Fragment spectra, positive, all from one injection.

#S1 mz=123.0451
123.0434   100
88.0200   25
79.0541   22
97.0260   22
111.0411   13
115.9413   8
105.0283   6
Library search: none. No confident formula. Neutral losses: CO2 to 79.0541. By mass alone: 79.0541 C6H7+. tR 2.3 min.

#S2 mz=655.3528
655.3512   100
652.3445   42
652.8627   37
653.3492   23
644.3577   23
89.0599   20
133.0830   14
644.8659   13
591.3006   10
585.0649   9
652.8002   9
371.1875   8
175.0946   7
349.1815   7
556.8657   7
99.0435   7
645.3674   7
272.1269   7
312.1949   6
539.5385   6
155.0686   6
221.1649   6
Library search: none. No confident formula. By mass alone: 89.0599 C4H9O2+. tR 2.4 min.

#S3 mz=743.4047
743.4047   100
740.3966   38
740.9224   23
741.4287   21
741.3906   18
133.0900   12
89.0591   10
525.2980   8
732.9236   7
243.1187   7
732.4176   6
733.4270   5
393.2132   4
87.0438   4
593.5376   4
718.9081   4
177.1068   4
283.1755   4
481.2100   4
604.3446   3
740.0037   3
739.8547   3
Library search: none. No confident formula. By mass alone: 89.0591 C4H9O2+, 87.0438 C4H7O2+. tR 2.4 min.

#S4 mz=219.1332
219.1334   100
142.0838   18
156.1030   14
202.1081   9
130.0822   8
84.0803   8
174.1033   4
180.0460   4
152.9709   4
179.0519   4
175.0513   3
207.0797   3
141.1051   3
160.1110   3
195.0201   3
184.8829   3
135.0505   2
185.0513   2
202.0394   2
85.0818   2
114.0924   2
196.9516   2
Likely formula C9H18N2O4 ([M+H]+, ion C9H19N2O4+). tR 2.4 min.

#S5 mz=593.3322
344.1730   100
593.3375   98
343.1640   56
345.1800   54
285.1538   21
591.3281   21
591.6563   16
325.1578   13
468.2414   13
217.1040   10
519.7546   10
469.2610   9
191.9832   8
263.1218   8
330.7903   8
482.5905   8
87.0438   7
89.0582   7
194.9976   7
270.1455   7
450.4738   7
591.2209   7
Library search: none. No confident formula. By mass alone: 89.0582 C4H9O2+, 87.0438 C4H7O2+. tR 2.5 min.

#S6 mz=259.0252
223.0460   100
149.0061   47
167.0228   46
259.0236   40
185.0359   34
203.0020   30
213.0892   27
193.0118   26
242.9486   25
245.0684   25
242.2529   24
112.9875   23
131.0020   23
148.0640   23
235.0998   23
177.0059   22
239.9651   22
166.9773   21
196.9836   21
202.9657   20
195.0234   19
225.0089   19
Likely iron adduct ion: FeC9H15O5+. A better scan would help confirm this. Estimated probability 0.77. tR 2.8 min.

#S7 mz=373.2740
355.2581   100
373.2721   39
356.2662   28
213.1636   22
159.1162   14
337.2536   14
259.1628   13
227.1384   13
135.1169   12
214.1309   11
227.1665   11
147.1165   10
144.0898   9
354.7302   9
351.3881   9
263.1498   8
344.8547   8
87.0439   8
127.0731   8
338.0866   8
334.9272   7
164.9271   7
The ion is C24H37O3+. A better scan would help confirm this. tR 3.1 min.

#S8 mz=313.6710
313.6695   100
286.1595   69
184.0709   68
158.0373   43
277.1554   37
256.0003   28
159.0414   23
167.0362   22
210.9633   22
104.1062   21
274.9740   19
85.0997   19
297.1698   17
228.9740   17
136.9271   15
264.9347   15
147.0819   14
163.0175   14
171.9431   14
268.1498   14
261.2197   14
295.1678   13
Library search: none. No confident formula. By mass alone: 104.1062 C5H14NO+, 85.0997 C6H13+. tR 4.4 min.

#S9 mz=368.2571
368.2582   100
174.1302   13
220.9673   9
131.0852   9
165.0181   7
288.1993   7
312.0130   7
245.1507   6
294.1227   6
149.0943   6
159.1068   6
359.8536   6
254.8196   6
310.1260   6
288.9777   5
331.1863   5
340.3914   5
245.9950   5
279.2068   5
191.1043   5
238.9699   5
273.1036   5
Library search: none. No confident formula. By mass alone: 131.0852 C10H11+. tR 4.8 min.

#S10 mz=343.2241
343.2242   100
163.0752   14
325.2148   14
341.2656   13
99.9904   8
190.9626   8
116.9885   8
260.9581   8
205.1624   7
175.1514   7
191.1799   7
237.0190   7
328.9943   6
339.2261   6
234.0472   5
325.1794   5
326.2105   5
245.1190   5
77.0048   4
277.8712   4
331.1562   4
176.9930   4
Best ion formula, uncertain: C22H31O3+. May be an in-source fragment. tR 4.8 min.

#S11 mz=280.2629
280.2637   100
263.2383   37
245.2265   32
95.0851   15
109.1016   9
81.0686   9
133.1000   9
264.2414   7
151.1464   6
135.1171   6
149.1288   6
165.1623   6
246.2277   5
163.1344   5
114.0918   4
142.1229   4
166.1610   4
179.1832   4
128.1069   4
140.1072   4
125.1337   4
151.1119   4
The ion is C18H34NO+. Estimated probability 1.00. tR 5.9 min.
Peak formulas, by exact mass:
  m/z 280.2637 C18H34NO+ (precursor)
  m/z 245.2265 C18H29+ loss of H2O + NH3
  m/z 165.1623 C12H21+
  m/z 163.1344 C11H17N+•
  m/z 151.1464 C11H19+
  m/z 151.1119 C10H15O+
  m/z 142.1229 C8H16NO+
  m/z 140.1072 C8H14NO+
  m/z 135.1171 C10H15+
  m/z 133.1000 C10H13+
  m/z 128.1069 C7H14NO+
  m/z 114.0918 C6H12NO+
  m/z 109.1016 C8H13+
  m/z 95.0851 C7H11+
  m/z 81.0686 C6H9+

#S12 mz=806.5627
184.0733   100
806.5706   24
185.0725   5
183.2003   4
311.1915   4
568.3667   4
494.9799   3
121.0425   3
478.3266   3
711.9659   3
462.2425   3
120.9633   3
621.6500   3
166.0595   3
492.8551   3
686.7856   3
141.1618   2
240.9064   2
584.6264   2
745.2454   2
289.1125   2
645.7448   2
Best ion formula, uncertain: C46H81NO8P+. Estimated probability 0.58. tR 6.7 min.
Peak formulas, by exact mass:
  m/z 806.5706 C46H81NO8P+ (precursor)
  m/z 184.0733 C5H15NO4P+

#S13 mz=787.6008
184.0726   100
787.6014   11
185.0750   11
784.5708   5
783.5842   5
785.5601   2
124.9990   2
The ion is C44H85NO8P+. Class: Glycerophospholipids. The selected precursor is its M+1 isotope peak. Estimated probability 0.95. tR 8.2 min.

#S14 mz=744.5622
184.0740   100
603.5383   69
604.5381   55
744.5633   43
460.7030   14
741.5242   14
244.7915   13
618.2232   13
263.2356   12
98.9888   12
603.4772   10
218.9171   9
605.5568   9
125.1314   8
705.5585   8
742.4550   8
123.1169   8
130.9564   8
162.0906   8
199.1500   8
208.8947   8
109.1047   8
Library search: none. No confident formula. Neutral losses: C2H8NO4P to 603.5383. By mass alone: 125.1314 C9H17+, 123.1169 C9H15+. tR 10.5 min.

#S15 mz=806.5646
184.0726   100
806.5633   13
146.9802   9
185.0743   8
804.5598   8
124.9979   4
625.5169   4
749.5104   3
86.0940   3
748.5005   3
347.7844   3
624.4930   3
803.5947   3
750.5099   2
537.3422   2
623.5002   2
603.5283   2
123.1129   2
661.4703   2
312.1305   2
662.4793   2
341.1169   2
Tentatively the lipid PC 38:6 (C46H80NO8P, [M+H]+). A better scan would help confirm this. Estimated probability 0.69. tR 10.5 min.
Peak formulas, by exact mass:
  m/z 184.0726 C5H15NO4P+

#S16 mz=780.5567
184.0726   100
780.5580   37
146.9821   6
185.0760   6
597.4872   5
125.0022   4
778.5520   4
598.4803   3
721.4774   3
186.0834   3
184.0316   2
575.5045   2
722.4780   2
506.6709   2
Best ion formula, uncertain: C42H80NNaO8P+. Class: Glycerophospholipids. Estimated probability 0.62. tR 11.3 min.
Peak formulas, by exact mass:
  m/z 597.4872 C39H65O4+
  m/z 146.9821 C2H5NaO4P+

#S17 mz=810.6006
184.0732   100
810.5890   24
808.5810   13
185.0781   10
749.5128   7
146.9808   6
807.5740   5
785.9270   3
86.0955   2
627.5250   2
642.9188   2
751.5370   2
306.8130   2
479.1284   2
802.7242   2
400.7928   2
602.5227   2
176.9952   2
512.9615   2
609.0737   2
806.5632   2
Likely formula C46H84NO8P ([M+H]+, ion C46H85NO8P+). Class: Glycerophospholipids. A better scan would help confirm this. Estimated probability 0.91. tR 12.0 min.
Peak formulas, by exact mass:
  m/z 810.5890 C46H85NO8P+ (precursor)
  m/z 184.0732 C5H15NO4P+

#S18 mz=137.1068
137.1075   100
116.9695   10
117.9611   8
Best ion formula, uncertain: C8H13N2+. A better scan would help confirm this. tR 12.6 min.

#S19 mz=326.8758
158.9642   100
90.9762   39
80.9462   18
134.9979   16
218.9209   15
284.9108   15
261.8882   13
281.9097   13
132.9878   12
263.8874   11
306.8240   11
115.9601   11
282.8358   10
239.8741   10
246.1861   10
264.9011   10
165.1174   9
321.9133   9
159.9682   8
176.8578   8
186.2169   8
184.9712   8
Reads as inorganic or metal-containing ion. A better scan would help confirm this. Estimated probability 0.61. tR 13.7 min.

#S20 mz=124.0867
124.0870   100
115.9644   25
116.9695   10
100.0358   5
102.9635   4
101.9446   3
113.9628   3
Best ion formula, uncertain: C6H10N3+. tR 14.7 min.

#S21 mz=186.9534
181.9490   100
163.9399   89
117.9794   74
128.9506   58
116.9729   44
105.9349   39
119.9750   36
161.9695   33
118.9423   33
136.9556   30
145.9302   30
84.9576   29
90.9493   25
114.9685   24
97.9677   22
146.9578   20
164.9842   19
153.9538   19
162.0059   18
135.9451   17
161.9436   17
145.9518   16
Reads as inorganic or metal-containing ion. A better scan would help confirm this. Estimated probability 0.78. tR 15.0 min.

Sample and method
Sample origin: Mus musculus
Acquired on: maXis
Health: autism spectrum disorder model
Study: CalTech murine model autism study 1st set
